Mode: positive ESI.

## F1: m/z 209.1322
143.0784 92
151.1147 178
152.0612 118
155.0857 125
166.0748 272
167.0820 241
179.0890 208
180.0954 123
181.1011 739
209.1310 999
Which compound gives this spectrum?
Ion formula probably C16H17+. Retention time: 2.9 min.

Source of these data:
Organism: Homo sapiens
Mass spectrometer: maXis
This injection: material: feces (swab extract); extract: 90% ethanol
Project: AMG 500 09202016
